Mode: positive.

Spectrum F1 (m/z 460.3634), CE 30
strong (>30%): 159.065 [C7H11O4+] 135.079 [C9H11O+] 120.076 59.060
Annotation: Tentative composition C25H50NO6+. The spectrum may be mixed. tR 756 s.

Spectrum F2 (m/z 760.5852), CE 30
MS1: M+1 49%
strong (>30%): 184.073 [C5H15NO4P+]
weak (<5%): 86.096
Annotation: Likely formula C42H82NO8P ([M+H]+, ion C42H83NO8P+). Class: Glycerophospholipids. Estimated probability 0.89. tR 757 s.

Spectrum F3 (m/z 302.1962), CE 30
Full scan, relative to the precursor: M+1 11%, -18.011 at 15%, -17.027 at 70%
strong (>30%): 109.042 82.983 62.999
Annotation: Tentative composition C15H28NO5+. This scan alone may not settle the call. Some main peaks are unassigned, so the spectrum may be mixed. tR 757 s.

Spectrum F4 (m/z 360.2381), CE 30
strong (>30%): 214.131 193.178 135.028 [C4H7O5+] 109.065 [C7H9O+] 102.127 [C6H16N+] 88.112 [C5H14N+]
Annotation: Tentative composition C18H34NO6+. Another ion of the same compound would help confirm this. Estimated probability 0.85. The spectrum may be mixed. tR 757 s.

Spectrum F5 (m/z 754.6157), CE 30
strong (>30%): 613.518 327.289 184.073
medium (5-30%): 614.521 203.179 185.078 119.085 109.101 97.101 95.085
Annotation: Low-mass fragments fit 119.085 C9H11+, 109.101 C8H13+, 97.101 C7H13+, 95.085 C7H11+. No formula scored well. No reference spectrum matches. The spectrum may be mixed. tR 758 s.

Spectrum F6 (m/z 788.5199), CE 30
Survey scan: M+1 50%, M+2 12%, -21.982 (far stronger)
strong (>30%): 649.509 184.074 164.009 [C2H8NNaO4P+] 120.966
medium (5-30%): 747.491 [C41H73NaO8P+ loss of C2H3N] 648.503 105.909
Annotation: Likely formula C43H76NO8P ([M+Na]+, ion C43H76NNaO8P+). Class: Glycerophospholipids. This scan alone may not settle the call. Estimated probability 0.78. tR 758 s.

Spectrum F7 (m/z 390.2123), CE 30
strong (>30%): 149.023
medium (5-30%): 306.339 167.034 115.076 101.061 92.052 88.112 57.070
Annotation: Low-mass fragments fit 88.112 C5H14N+, 57.070 C4H9+. No formula scored well. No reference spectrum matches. The spectrum may be mixed. tR 758 s.

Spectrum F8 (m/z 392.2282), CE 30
strong (>30%): 150.026 149.023 [C8H5O3+]
medium (5-30%): 243.968 168.038 167.033 [C8H7O4+] 113.060 [C6H9O2+] 111.080 [C7H11O+] 71.086 [C5H11+] 57.070 [C4H9+] 54.923
Annotation: Tentative composition C18H34NO8+. This spectrum alone may not be enough to confirm it. Estimated probability 0.71. The spectrum may be mixed. tR 758 s.

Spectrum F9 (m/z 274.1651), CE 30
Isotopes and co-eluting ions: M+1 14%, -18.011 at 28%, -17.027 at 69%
strong (>30%): 239.129 221.117 [C13H17O3+ loss of 2 H2O + NH3] 169.123 [C10H17O2+] 113.060 [C6H9O2+]
Annotation: Ion formula C13H24NO5+; adduct and structure open. Estimated probability 0.90. tR 758 s.

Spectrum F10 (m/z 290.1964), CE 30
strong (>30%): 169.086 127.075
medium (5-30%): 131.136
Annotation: Tentative composition C14H28NO5+. This scan alone may not settle the call. Some main peaks are unassigned, so the spectrum may be mixed. The spectrum may be mixed. tR 759 s.

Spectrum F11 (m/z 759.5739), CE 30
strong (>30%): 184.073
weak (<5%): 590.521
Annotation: Tentatively the lipid PC 34:2 (C42H80NO8P, [M+H]+). What was isolated is the M+1 isotope of that ion. Estimated probability 0.61. The spectrum may be mixed. tR 759 s.

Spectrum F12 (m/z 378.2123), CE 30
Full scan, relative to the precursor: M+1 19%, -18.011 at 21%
strong (>30%): 111.023 101.060 [C5H9O2+] 97.065 [C6H9O+] 72.890
Annotation: Likely formula C17H28O8 ([M+NH4]+, ion C17H32NO8+). This scan alone may not settle the call. Estimated probability 0.86. tR 760 s.
Chance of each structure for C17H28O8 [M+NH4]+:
- C(OCC(COCC1CO1)(COCC1CO1)COCC1CO1)C1CO1, p=0.34
- CCC(=O)OCC(COC(=O)CC)(COC(=O)CC)COC(=O)CC, p=0.05
- something else, p=0.61

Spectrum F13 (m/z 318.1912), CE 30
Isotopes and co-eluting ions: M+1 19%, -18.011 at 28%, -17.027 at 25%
strong (>30%): 223.284 125.942 115.076 [C6H11O2+] 101.060 [C5H9O2+] 99.044 [C5H7O2+] 97.064 [C6H9O+]
Annotation: Tentative composition C15H28NO6+. Estimated probability 0.87. tR 760 s.

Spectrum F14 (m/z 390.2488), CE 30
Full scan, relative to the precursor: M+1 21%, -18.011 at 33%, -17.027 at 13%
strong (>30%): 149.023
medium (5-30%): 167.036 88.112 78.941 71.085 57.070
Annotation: Low-mass fragments fit 149.023 C8H5O3+, 88.112 C5H14N+, 71.085 C5H11+, 57.070 C4H9+. Often a marker: 149.023 (phthalate); isomers are possible. No formula scored well. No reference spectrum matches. tR 760 s.

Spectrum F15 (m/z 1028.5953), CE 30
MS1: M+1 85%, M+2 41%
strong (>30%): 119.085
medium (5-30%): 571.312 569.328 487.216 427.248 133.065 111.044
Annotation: Low-mass fragments fit 119.085 C9H11+, 111.044 C6H7O2+. No formula scored well. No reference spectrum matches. tR 760 s.

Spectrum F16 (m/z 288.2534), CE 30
strong (>30%): 106.086 [C4H12NO2+] 88.076 [C4H10NO+]
medium (5-30%): 174.986 144.874
Annotation: [M+H]+ of C16H33NO3; a weak lead is Lauryl diethanolamide, CCCCCCCCCCCC(=O)N(CCO)CCO or something close to it. Estimated probability 0.54. The spectrum may be mixed. tR 760 s.
Chance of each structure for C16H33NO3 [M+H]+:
- Lauryl diethanolamide, CCCCCCCCCCCC(=O)N(CCO)CCO, p=0.32
- something else, p=0.68

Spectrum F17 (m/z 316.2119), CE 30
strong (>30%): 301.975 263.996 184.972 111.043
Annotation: Tentative composition C16H30NO5+. Some main peaks are unassigned, so the spectrum may be mixed. The spectrum may be mixed. tR 760 s.

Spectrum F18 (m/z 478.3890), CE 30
strong (>30%): 88.112 [C5H14N+] 59.060
medium (5-30%): 97.065 [C6H9O+]
Annotation: Tentative composition C29H52NO4+. Estimated probability 0.76. The spectrum may be mixed. tR 761 s.

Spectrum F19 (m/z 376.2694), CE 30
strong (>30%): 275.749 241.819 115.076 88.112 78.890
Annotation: Tentative composition C19H38NO6+. Some main peaks are unassigned, so the spectrum may be mixed. The spectrum may be mixed. tR 761 s.

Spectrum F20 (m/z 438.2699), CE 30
strong (>30%): 429.766 359.393 324.355 278.198 239.148 [C10H23O6+] 133.086 [C6H13O3+] 90.089 89.059 [C4H9O2+]
Annotation: Tentative composition C20H40NO9+. This spectrum alone may not be enough to confirm it. Estimated probability 0.77. The spectrum may be mixed. tR 761 s.

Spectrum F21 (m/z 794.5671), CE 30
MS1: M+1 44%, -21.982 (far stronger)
strong (>30%): 735.492 [C40H73NaO8P+ loss of C3H9N] 611.501 146.982 [C2H5NaO4P+]
medium (5-30%): 794.568 [precursor] 612.507 589.522 [C41H67NO+•] 300.701 184.073 86.096 [C5H12N+]
weak (<5%): 706.414
Annotation: Tentative composition C43H82NNaO8P+. Class: Glycerophospholipids. Estimated probability 0.67. tR 761 s.

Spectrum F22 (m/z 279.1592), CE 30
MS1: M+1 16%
strong (>30%): 149.023 [C8H5O3+]
medium (5-30%): 140.935
Annotation: Likely formula C16H22O4 ([M+H]+, ion C16H23O4+). Class: Benzene and substituted derivatives. This scan alone may not settle the call. Estimated probability 0.80. tR 761 s.
Chance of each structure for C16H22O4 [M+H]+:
- Dibutyl phthalate, CCCCOC(=O)c1ccccc1C(=O)OCCCC, p=0.30
- Diisobutyl phthalate, CC(C)COC(=O)c1ccccc1C(=O)OCC(C)C, p=0.16
- Octyl hydrogen phthalate, CCCCCCCCOC(=O)c1ccccc1C(=O)O, p=0.03
- something else, p=0.51

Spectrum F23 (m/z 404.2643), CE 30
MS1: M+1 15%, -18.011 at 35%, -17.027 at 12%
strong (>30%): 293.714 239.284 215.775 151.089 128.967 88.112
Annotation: Tentative composition C20H38NO7+. Another ion of the same compound would help confirm this. Some main peaks are unassigned, so the spectrum may be mixed. tR 762 s.

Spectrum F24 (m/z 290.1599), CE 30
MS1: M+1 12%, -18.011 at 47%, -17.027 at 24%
strong (>30%): 169.086 [C9H13O3+] 127.076 101.059 [C5H9O2+]
medium (5-30%): 146.855 121.893 116.963
Annotation: Ion formula C13H24NO6+; adduct and structure open. This scan alone may not settle the call. Estimated probability 0.91. tR 762 s.

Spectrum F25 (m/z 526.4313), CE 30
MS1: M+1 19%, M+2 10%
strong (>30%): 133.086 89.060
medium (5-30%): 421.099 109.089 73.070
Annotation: Tentative composition C27H60NO8+. Estimated probability 0.62. tR 762 s.

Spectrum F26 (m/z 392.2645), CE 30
strong (>30%): 150.026 149.023 [C8H5O3+]
medium (5-30%): 167.034 [C8H7O4+] 97.065 [C6H9O+] 88.112 [C5H14N+] 71.085 [C5H11+] 57.070 [C4H9+]
Annotation: Tentative composition C19H38NO7+. Another ion of the same compound would help confirm this. Estimated probability 0.76. The spectrum may be mixed. tR 762 s.

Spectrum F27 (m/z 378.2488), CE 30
strong (>30%): 239.181 113.060 [C6H9O2+] 99.044 [C5H7O2+] 97.064 [C6H9O+] 71.049 [C4H7O+] 57.033 [C3H5O+]
Annotation: Tentative composition C18H36NO7+. Estimated probability 0.81. The spectrum may be mixed. tR 762 s.

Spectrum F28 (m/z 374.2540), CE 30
strong (>30%): 300.011 102.128 [C6H16N+] 97.065 [C6H9O+] 88.112 [C5H14N+] 60.923
Annotation: Tentative composition C19H36NO6+. This scan alone may not settle the call. Estimated probability 0.83. The spectrum may be mixed. tR 762 s.

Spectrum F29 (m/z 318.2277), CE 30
strong (>30%): 157.086 [C8H13O3+] 115.076 [C6H11O2+] 101.059 [C5H9O2+] 99.044 [C5H7O2+] 97.065 [C6H9O+] 60.081 [C3H10N+]
Annotation: Tentative composition C16H32NO5+. Estimated probability 0.83. The spectrum may be mixed. tR 762 s.

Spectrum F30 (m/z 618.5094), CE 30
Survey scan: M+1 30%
strong (>30%): 299.259 [C21H33N+•] 201.164 [C15H21+]
medium (5-30%): 462.125 293.043 109.102 [C8H13+] 95.085 [C7H11+] 95.015 83.028
Annotation: Tentative composition C38H68NO5+. Estimated probability 0.75. tR 763 s.

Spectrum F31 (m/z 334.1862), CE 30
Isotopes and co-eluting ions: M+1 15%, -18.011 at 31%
strong (>30%): 131.071 [C6H11O3+] 113.059 [C6H9O2+] 101.060 [C5H9O2+] 97.064 [C6H9O+] 90.000 86.866 57.034 [C3H5O+]
Annotation: Tentative composition C15H28NO7+. Estimated probability 0.73. tR 763 s.

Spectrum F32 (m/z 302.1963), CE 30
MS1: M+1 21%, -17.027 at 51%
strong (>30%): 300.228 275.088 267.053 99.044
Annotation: Tentative composition C15H28NO5+. Some main peaks are unassigned, so the spectrum may be mixed. tR 763 s.

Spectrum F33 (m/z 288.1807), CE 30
strong (>30%): 227.201 106.086 [C4H12NO2+] 88.076 [C4H10NO+]
medium (5-30%): 193.123 147.078 61.991
Annotation: Ion formula C14H26NO5+; adduct and structure open. This scan alone may not settle the call. Estimated probability 0.96. The spectrum may be mixed. tR 763 s.

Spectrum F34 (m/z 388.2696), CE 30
strong (>30%): 88.112 [C5H14N+]
medium (5-30%): 215.082 164.820 62.010
Annotation: Tentative composition C20H38NO6+. Another ion of the same compound would help confirm this. Estimated probability 0.69. The spectrum may be mixed. tR 764 s.

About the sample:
Species: Caenorhabditis elegans
MS platform: Thermo Orbitrap ID-X Tribrid
Genotype: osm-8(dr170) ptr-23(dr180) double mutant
Material: whole worms (day 1 adults)
Medium: NGM plates with OP50, 51 mM NaCl
Time: day 1 adult
Method: positive mode lipidomics, C18
This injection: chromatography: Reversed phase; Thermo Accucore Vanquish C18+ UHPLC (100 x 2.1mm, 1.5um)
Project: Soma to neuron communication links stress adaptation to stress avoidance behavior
